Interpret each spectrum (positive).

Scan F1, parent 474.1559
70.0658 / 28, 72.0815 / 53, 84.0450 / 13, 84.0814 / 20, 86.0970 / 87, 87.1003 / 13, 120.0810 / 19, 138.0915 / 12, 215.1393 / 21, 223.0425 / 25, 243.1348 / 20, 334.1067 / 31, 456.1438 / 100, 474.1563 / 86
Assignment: Small ions: 138.0915 C8H12NO+, 120.0810 C8H10N+, 86.0970 C5H12N+, 84.0814 C5H10N+, 84.0450 C4H6NO+, 72.0815 C4H10N+, 70.0658 C4H8N+. Observed at 167 s.

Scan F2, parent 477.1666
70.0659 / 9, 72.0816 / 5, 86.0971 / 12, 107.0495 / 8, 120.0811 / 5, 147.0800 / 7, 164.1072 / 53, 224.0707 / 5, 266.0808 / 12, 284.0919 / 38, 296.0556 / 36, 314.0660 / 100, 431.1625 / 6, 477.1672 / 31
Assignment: Ranked ion formulas (unconfirmed): C26H25N2O7+ (score 0.63, explains 87%). The first would be C26H24N2O7 as [M+H]+. Assuming C26H25N2O7+: fragment formulas: 431.1625 C25H23N2O5+, 314.0660 C16H12NO6+, 296.0556 C16H10NO5+, 284.0919 C16H14NO4+, 266.0808 C16H12NO3+, 224.0707 C14H10NO2+, 164.1072 C10H14NO+, 147.0800 C10H11O+, 120.0811 C8H10N+, 107.0495 C7H7O+, 86.0971 C5H12N+, 72.0816 C4H10N+, 70.0659 C4H8N+. Observed at 166 s.

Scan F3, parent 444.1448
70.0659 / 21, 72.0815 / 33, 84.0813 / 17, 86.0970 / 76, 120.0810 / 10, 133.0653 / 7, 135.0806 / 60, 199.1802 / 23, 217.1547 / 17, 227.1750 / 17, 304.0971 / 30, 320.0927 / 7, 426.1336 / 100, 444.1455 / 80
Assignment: Small ions: 135.0806 C9H11O+, 120.0810 C8H10N+, 86.0970 C5H12N+, 84.0813 C5H10N+, 72.0815 C4H10N+, 70.0659 C4H8N+. Observed at 168 s.

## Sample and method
Species: Homo sapiens
MS platform: Q Exactive
Sample: treatment: anti-inflammatory diet; clinical group: rheumatoid arthritis; time: visit T2; extract: methanol-water (1:1); method: C18 reverse phase, ESI positive, Q Exactive; material: feces
Data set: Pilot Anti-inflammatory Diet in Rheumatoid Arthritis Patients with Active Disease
